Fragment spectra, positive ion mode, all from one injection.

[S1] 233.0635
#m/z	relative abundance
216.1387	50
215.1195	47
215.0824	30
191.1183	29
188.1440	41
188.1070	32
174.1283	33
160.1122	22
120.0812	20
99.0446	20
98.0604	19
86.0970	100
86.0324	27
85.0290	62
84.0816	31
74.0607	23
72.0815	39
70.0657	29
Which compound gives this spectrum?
Small ions: 98.0604 C5H8NO+, 70.0657 C4H8N+. Often a marker: 70.0657 (proline immonium); isomers are possible. No confident formula. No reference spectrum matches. RT 0.6 min.

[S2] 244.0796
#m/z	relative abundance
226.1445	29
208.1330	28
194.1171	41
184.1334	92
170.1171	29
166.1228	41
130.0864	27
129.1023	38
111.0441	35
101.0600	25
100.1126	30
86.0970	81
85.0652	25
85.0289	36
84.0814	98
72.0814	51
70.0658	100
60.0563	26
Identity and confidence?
Small ions: 130.0864 C6H12NO2+, 101.0600 C5H9O2+, 86.0970 C5H12N+, 85.0652 C5H9O+, 85.0289 C4H5O2+, 84.0814 C5H10N+, 72.0814 C4H10N+. Often a marker: 86.0970 (leucine or isoleucine immonium), 84.0814 (lysine or pipecolate immonium); isomers are possible. No confident formula. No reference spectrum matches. RT 0.6 min.

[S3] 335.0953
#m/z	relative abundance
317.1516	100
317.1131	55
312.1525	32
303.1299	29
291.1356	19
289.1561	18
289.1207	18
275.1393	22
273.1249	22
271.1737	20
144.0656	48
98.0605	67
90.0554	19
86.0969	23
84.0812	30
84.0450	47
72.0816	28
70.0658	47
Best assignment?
Small ions: 144.0656 C6H10NO3+, 98.0605 C5H8NO+, 90.0554 C3H8NO2+, 86.0969 C5H12N+, 84.0812 C5H10N+, 84.0450 C4H6NO+, 70.0658 C4H8N+. Often a marker: 86.0969 (leucine or isoleucine immonium), 84.0812 (lysine or pipecolate immonium), 84.0450 (glutamate or glutamine fragment); isomers are possible. No confident formula. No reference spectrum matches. RT 0.6 min.

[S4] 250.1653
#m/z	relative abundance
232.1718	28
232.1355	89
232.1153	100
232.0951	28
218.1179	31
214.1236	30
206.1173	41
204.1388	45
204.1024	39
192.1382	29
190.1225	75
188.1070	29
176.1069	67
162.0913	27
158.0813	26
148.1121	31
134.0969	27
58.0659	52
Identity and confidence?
Composition C11H24NO5+; not identified further. A better scan would help confirm this. RT 0.6 min.

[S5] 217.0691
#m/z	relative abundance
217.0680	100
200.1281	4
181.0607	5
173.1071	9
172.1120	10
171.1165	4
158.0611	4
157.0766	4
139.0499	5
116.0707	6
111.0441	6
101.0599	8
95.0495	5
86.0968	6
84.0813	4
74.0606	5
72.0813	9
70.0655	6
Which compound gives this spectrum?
Small ions: 157.0766 C10H9N2+, 111.0441 C6H7O2+, 101.0599 C5H9O2+, 95.0495 C6H7O+, 74.0606 C3H8NO+, 70.0655 C4H8N+. Often a marker: 70.0655 (proline immonium); isomers are possible. No confident formula. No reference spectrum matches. RT 0.7 min.

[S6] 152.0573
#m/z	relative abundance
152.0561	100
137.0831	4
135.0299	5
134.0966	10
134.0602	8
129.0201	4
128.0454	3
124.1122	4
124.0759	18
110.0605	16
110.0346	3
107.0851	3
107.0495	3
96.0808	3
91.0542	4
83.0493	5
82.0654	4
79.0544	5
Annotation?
Precursor loses NH3 to 135.0299. Fragment formulas: 135.0299 C5H3N4O+, 110.0346 C4H4N3O+. Composition C5H6N5O+; not identified further. RT 0.7 min.

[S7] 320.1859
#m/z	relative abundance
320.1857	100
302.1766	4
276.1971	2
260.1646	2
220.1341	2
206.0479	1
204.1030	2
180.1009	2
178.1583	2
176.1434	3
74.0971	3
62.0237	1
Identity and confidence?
Precursor loses H2O to 302.1766, CO2 to 276.1971, C2H4O2 to 260.1646. [M+H]+ of C18H25NO4; best candidate, uncertain: CC1=CC2(CCCCN3C(C4CC(C)C(=O)O4)CCC32)OC1=O. RT 0.7 min.
Candidates for C18H25NO4 [M+H]+, with the chance of each: CC1=CC2(CCCCN3C(C4CC(C)C(=O)O4)CCC32)OC1=O 0.60; none of these 0.40

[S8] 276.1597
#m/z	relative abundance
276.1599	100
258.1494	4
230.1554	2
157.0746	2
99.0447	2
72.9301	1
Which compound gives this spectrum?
Precursor loses H2O to 258.1494, CH2O2 to 230.1554. Fragment formulas: 258.1494 C16H20NO2+, 230.1554 C15H20NO+, 99.0447 C5H7O2+. C16H22NO3+; most likely C16H21NO3 as [M+H]+. No structure assigned. RT 0.7 min.
Candidates for C16H21NO3 [M+H]+, with the chance of each: O=C1CC2=C(CCCN3CCC4=CCC(O)CC423)CO1 0.15; Annotine, CC12CC34C5CCCN3CC=CC4(O)C1CC5OC2=O 0.08; 3-Heptyl-3-hydroxy-2,4(1H,3H)-quinoline-dione, CCCCCCCC1(O)C(=O)c2ccccc2N=C1O 0.03; none of these 0.74

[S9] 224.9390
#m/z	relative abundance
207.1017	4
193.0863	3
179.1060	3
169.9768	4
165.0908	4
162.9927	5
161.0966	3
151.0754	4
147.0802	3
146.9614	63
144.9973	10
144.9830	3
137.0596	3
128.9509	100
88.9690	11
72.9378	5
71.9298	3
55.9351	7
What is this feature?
Likely inorganic or metal-containing ion. RT 0.7 min.

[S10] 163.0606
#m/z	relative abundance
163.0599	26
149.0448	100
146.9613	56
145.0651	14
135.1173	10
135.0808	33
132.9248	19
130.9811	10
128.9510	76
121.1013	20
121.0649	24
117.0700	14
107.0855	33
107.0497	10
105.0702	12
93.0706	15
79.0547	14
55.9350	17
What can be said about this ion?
Small ions: 149.0448 C5H9O5+. No confident formula. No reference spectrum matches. RT 0.8 min.

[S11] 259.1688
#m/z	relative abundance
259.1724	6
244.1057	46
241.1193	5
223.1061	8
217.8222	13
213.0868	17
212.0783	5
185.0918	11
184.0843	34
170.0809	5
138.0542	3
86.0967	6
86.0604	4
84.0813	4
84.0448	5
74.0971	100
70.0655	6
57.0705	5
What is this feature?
Small ions: 86.0967 C5H12N+, 74.0971 C4H12N+, 70.0655 C4H8N+. No confident formula. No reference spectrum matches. RT 0.8 min.

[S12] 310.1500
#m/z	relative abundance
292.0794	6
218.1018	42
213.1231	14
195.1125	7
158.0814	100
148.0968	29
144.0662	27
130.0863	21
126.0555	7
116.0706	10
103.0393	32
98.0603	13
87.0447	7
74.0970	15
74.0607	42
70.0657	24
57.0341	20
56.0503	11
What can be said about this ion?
Precursor loses C6H10O5 to 148.0968, C6H12O6 to 130.0863. C12H24NO8+; most likely C12H23NO8 as [M+H]+. No structure assigned. RT 0.8 min.

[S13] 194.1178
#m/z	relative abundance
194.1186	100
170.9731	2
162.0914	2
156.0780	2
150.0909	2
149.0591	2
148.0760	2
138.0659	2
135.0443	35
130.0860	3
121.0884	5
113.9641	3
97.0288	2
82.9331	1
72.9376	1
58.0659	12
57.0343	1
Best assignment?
Precursor loses C3H9N to 135.0443. Main product ions: 135.0443 C8H7O2+, 58.0659 C3H8N+. [M]+ of C11H16NO2; best candidate, uncertain: (4-carboxyphenyl)methyl-trimethylazanium, C[N+](C)(C)Cc1ccc(C(=O)O)cc1. RT 0.8 min.
Candidates for C11H16NO2 [M]+, with the chance of each: (4-carboxyphenyl)methyl-trimethylazanium, C[N+](C)(C)Cc1ccc(C(=O)O)cc1 0.53; (3-carboxyphenyl)methyl-trimethylazanium, C[N+](C)(C)Cc1cccc(C(=O)O)c1 0.06; none of these 0.41

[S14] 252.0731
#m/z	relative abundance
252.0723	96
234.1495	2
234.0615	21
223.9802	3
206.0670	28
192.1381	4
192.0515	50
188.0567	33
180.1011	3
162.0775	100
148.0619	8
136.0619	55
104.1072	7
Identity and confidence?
Precursor loses CH2O2 to 206.0670, C2H4O2 to 192.0515, CH2O2 + H2O to 188.0567. Fragments: 192.0515 C7H6N5O2+, 188.0567 C8H6N5O+, 162.0775 C7H8N5+, 136.0619 C5H6N5+. Likely 2-(9H-purin-6-ylamino)butanedioic acid, O=C(O)CC(Nc1ncnc2[nH]cnc12)C(=O)O (C9H9N5O4, [M+H]+). RT 0.8 min.
Candidates for C9H9N5O4 [M+H]+, with the chance of each: 2-(9H-purin-6-ylamino)butanedioic acid, O=C(O)CC(Nc1ncnc2[nH]cnc12)C(=O)O 0.70; none of these 0.30

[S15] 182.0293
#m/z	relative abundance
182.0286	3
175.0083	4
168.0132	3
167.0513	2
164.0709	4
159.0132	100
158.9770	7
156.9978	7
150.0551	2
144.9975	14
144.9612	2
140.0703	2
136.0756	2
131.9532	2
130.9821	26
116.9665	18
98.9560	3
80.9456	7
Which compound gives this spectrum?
Likely inorganic or metal-containing ion. A better scan would help confirm this. RT 0.9 min.

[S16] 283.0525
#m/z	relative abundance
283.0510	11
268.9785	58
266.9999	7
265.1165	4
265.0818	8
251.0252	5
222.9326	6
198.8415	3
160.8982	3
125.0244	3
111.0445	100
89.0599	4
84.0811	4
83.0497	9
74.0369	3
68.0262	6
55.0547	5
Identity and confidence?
Small ions: 83.0497 C5H7O+. No confident formula. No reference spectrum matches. RT 0.9 min.

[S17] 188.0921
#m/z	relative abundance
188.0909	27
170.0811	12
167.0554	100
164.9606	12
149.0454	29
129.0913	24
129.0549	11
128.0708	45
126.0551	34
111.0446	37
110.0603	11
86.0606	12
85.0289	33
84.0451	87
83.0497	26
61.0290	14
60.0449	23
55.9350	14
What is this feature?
Precursor loses H2O to 170.0811, C2H4O2 to 128.0708. Composition C8H14NO4+; not identified further. RT 0.9 min.
Candidates for C8H15NO5 [M+H-H2O]+, with the chance of each: 2-(Acetylamino)-2,6-Dideoxy-Alpha-Galactopyranose, CC(=O)NC1C(O)OC(C)C(O)C1O 0.30; 3-acetamido-3,6-dideoxy-glucose, CC(=O)NC1C(O)C(C)OC(O)C1O 0.17; none of these 0.53

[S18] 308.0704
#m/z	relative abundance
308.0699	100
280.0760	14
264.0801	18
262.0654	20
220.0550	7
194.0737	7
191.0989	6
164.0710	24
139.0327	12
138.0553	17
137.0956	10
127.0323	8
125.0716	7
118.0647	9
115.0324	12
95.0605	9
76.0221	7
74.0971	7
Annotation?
Precursor loses CO to 280.0760, CO2 to 264.0801, CH2O2 to 262.0654. Best ion formula, uncertain: C13H14N3O4S+. RT 0.9 min.

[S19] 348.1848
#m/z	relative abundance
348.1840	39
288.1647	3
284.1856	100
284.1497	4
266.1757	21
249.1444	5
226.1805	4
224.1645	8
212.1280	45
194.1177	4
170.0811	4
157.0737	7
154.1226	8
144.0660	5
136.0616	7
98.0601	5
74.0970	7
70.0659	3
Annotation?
Small ions: 154.1226 C9H16NO+, 144.0660 C6H10NO3+, 74.0970 C4H12N+. No confident formula. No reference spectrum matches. RT 0.9 min.

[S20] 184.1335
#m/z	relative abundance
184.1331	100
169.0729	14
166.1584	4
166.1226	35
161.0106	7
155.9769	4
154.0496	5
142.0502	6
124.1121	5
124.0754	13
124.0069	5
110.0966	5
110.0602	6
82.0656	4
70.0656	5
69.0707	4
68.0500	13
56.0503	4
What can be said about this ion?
Precursor loses H2O to 166.1226, C2H4O2 to 124.1121. C10H18NO2+; most likely C10H17NO2 as [M+H]+. No structure assigned. RT 0.9 min.

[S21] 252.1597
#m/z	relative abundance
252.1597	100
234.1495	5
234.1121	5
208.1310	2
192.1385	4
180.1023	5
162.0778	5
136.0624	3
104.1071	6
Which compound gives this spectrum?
Precursor loses H2O to 234.1495, C2H4O2 to 192.1385. Best ion formula, uncertain: C14H22NO3+. This ion alone may not settle the call. RT 0.9 min.

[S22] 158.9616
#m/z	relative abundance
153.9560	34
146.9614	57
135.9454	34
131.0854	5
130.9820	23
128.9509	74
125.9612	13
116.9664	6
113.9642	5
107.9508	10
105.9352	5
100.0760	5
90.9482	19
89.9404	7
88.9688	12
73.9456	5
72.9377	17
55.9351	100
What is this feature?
Likely inorganic or metal-containing ion. RT 0.9 min.

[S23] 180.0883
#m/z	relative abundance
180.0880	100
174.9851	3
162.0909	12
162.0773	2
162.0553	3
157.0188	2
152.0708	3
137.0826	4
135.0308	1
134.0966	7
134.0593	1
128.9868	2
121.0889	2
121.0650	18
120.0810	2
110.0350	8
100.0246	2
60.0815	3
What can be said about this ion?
Precursor loses H2O to 162.0773, HNCO to 137.0826. Fragment formulas: 162.0773 C7H8N5+, 137.0826 C6H9N4+, 135.0308 C5H3N4O+, 110.0350 C4H4N3O+. C7H10N5O+; most likely C7H9N5O as [M+H]+. No structure assigned. RT 0.9 min.

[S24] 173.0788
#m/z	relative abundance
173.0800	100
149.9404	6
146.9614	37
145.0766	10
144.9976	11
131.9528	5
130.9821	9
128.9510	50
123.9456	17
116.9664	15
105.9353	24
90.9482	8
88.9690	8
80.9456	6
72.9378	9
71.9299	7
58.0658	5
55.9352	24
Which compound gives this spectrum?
Best ion formula, uncertain: C6H14NaO4+. This ion alone may not settle the call. Much of the strong signal is not assigned to this ion. RT 0.9 min.

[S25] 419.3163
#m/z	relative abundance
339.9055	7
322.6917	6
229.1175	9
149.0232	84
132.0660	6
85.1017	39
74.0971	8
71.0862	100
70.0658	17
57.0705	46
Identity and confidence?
Small ions: 132.0660 C5H10NO3+, 85.1017 C6H13+, 74.0971 C4H12N+, 71.0862 C5H11+. No confident formula. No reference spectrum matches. RT 0.9 min.

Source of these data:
Source given for the study: environmental samples
Mass spectrometer: Q Exactive HF
Preparation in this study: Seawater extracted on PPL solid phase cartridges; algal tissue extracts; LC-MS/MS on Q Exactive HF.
Material: seawater dissolved organic matter
Setting: kelp forest site 1
Extract: PPL solid phase extraction
Water position: Benthos
Data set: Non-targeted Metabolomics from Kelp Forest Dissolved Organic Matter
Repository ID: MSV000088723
